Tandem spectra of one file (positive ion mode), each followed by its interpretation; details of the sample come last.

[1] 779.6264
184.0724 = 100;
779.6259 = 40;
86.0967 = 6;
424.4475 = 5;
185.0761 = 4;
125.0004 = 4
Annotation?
C42H88N2O8P+; most likely C42H84NO8P as [M+NH4]+. No structure assigned. Likely class: Glycerophospholipids. A better scan would help confirm this. (p = 0.84). RT 6.8 min.
Peak assignments: 86.0967: C5H12N+; 125.0004: C2H6O4P+; 184.0724: C5H15NO4P+; 779.6259: precursor

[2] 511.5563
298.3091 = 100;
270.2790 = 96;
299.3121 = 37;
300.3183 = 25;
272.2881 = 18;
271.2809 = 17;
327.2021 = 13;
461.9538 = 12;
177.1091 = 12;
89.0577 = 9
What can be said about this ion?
Unknown. RT 5.5 min.

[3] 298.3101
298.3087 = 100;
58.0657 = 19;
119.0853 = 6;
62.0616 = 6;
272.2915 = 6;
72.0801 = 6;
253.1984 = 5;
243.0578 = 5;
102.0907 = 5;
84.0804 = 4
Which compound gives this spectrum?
The ion is C19H40NO+. RT 7.2 min.

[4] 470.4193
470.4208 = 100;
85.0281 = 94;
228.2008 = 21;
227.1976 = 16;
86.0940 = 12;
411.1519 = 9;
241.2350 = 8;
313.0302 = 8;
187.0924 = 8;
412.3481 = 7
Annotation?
Tentative composition C28H56NO4+. (p = 0.69). RT 6.1 min.
Peak assignments: 85.0281: C4H5O2+; 470.4208: precursor

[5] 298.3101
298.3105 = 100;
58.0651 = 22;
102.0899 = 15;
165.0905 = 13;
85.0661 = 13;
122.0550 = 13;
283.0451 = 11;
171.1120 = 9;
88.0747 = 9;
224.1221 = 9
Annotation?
C19H40NO+; most likely C19H39NO as [M+H]+. No structure assigned. RT 4.2 min.

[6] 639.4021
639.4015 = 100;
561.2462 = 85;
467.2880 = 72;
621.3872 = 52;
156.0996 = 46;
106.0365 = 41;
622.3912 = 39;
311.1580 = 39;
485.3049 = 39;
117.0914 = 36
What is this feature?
The ion is C40H56NaO5+. A better scan would help confirm this. RT 5.2 min.

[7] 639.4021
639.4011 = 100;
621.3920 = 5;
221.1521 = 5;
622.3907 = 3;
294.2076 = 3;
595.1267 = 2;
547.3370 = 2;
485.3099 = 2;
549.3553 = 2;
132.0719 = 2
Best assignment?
C40H56NaO5+; most likely C40H56O5 as [M+Na]+. No structure assigned. A better scan would help confirm this. (p = 0.92). RT 4.5 min.
Candidates for C40H56O5 [M+Na]+, with the chance of each: 26% Fucoxanthinol, CC(C=C=C1C(C)(C)CC(O)CC1(C)O)=CC=CC(C)=CC=CC=C(C)C=CC=C(C)C(=O)CC12OC1(C)CC(O)CC2(C)C; 3% Allenicmytiloxanthin, CC(C=C=C1C(C)(C)CC(O)CC1(C)O)=CC=CC(C)=CC=CC=C(C)C=CC=C(C)C(O)=CC(=O)C1(C)CC(O)CC1(C)C; 71% not listed
Peak assignments: 221.1521: C12H22NaO2+; 547.3370: C33H48NaO5+ (C7H8 lost); 621.3920: C40H54NaO4+ (H2O lost); 639.4011: precursor

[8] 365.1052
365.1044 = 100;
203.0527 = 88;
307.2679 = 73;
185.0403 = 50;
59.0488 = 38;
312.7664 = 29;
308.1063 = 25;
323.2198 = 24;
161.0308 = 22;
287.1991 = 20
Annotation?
Tentative composition C12H22NaO11+. RT 3.4 min.

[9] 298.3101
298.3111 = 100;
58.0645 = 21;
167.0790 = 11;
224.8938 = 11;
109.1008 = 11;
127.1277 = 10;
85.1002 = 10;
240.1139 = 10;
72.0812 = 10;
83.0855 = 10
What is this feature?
Tentative composition C19H40NO+. RT 3.7 min.

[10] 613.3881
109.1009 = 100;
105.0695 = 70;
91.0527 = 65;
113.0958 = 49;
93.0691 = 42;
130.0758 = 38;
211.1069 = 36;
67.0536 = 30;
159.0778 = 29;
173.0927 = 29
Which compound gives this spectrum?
Fragments with one fitting formula: 109.1009 C8H13+, 105.0695 C8H9+, 93.0691 C7H9+, 67.0536 C5H7+. RT 6.5 min.

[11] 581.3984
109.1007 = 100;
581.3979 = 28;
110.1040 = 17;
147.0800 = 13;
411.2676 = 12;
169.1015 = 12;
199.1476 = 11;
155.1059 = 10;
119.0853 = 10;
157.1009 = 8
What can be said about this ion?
Tentative composition C40H53O3+. (p = 0.54). RT 6.6 min.
Peak assignments: 109.1007: C8H13+; 119.0853: C9H11+; 147.0800: C10H11O+; 155.1059: C9H15O2+; 157.1009: C12H13+; 169.1015: C13H13+; 199.1476: C15H19+; 411.2676: C30H35O+; 581.3979: precursor

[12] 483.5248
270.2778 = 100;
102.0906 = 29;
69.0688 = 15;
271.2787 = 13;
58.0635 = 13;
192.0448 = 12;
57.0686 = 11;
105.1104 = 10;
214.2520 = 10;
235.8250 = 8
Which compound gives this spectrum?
Tentative formulas, best first: C31H67N2O+, score 0.21. RT 4.6 min.

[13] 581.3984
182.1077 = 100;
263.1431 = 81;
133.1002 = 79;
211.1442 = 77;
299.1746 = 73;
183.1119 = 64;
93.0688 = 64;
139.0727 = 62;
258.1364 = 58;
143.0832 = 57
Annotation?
Fragments with one fitting formula: 133.1002 C10H13+. RT 4.2 min.

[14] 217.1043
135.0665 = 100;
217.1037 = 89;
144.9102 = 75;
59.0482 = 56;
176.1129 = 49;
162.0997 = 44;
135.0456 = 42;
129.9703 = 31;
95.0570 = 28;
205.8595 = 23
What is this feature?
Fragments with one fitting formula: 59.0482 C3H7O+. RT 5.0 min.

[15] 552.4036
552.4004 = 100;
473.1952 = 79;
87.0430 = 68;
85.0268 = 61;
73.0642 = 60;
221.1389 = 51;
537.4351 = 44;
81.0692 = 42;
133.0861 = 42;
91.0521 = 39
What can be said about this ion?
The ion is C28H59NO7P+. A better scan would help confirm this. RT 4.7 min.

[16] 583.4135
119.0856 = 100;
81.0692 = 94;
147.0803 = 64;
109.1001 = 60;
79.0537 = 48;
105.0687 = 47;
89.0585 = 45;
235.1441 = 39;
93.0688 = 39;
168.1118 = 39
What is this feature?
Fragments with one fitting formula: 119.0856 C9H11+, 81.0692 C6H9+, 79.0537 C6H7+. RT 7.0 min.

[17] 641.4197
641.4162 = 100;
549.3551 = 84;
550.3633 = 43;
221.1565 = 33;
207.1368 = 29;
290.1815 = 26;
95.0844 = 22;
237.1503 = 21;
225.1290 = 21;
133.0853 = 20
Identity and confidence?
Tentative composition C42H57O5+. This spectrum alone may not be enough to confirm it. RT 4.1 min.

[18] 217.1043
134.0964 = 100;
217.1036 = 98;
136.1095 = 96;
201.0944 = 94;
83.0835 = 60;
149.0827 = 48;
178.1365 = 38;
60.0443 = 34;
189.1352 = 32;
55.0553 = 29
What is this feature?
Fragments with one fitting formula: 60.0443 C2H6NO+. RT 6.9 min.

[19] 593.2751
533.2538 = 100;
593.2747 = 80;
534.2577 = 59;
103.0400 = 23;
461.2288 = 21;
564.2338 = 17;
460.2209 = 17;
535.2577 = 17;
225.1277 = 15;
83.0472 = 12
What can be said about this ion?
Tentative composition C35H37N4O5+. A better scan would help confirm this. (p = 0.69). RT 7.1 min.
Peak assignments: 225.1277: C16H17O+; 460.2209: C27H30N3O4+; 461.2288: C27H31N3O4+•; 533.2538: C33H33N4O3+ (C2H4O2 lost); 564.2338: C33H32N4O5+•; 593.2747: precursor

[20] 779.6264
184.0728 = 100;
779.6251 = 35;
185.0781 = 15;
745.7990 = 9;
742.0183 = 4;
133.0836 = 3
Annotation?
Tentative composition C42H88N2O8P+. A better scan would help confirm this. (p = 0.74). RT 5.9 min.
Peak assignments: 184.0728: C5H15NO4P+; 779.6251: precursor

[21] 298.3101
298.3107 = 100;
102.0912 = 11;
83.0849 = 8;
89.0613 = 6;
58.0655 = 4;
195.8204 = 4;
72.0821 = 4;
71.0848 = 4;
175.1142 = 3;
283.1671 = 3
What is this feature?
C19H40NO+; most likely C19H39NO as [M+H]+. No structure assigned. RT 6.6 min.

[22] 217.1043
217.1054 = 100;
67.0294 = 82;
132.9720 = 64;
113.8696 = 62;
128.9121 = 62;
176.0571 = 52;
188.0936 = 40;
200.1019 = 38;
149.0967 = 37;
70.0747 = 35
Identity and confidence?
No annotation. RT 5.5 min.

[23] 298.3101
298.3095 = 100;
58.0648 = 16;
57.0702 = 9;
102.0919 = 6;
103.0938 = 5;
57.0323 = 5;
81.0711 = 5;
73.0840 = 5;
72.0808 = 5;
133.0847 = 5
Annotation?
C19H40NO+; most likely C19H39NO as [M+H]+. No structure assigned. RT 5.9 min.

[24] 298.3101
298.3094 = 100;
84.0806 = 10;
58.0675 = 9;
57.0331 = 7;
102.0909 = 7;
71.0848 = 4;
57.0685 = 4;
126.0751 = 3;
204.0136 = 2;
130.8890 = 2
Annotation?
C19H40NO+; most likely C19H39NO as [M+H]+. No structure assigned. RT 5.2 min.

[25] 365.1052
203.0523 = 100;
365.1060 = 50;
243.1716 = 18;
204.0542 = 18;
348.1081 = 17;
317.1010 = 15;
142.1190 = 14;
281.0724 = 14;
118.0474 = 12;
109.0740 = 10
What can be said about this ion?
C12H22NaO11+; most likely C12H22O11 as [M+Na]+. No structure assigned. RT 4.3 min.

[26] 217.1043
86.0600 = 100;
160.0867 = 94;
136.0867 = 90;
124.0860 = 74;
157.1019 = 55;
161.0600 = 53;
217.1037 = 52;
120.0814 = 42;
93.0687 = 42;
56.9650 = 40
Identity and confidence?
Fragments with one fitting formula: 157.1019 C12H13+, 136.0867 C7H10N3+, 124.0860 C6H10N3+, 86.0600 C4H8NO+. RT 3.8 min.

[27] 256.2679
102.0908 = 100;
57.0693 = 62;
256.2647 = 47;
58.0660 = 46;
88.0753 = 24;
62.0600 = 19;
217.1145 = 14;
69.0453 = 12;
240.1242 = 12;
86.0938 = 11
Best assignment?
No confident match or formula. RT 6.0 min.

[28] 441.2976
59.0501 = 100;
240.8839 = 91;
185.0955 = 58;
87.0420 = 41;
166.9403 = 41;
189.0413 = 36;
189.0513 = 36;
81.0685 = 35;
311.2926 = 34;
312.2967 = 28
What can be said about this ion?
The ion is C26H42NaO4+. Another ion of the same compound would help confirm this. Much of the strong signal is not assigned to this ion. RT 5.3 min.

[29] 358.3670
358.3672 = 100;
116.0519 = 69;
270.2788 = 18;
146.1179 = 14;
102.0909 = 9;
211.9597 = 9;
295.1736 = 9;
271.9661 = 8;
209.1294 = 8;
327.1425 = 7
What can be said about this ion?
The ion is C22H48NO2+. A better scan would help confirm this. RT 3.7 min.

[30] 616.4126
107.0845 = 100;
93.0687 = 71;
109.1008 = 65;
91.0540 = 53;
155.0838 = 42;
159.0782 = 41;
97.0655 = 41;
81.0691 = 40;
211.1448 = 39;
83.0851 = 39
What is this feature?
Fragments with one fitting formula: 109.1008 C8H13+, 97.0655 C6H9O+, 91.0540 C7H7+, 83.0851 C6H11+, 81.0691 C6H9+. RT 4.5 min.

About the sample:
Source: Tunicata
Mass spectrometer: 6545 Q-TOF LC/MS
Preparation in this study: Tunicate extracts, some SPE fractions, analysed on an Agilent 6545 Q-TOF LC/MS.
Material: tunicate
Method: Agilent 6545 Q-TOF LC/MS
Study: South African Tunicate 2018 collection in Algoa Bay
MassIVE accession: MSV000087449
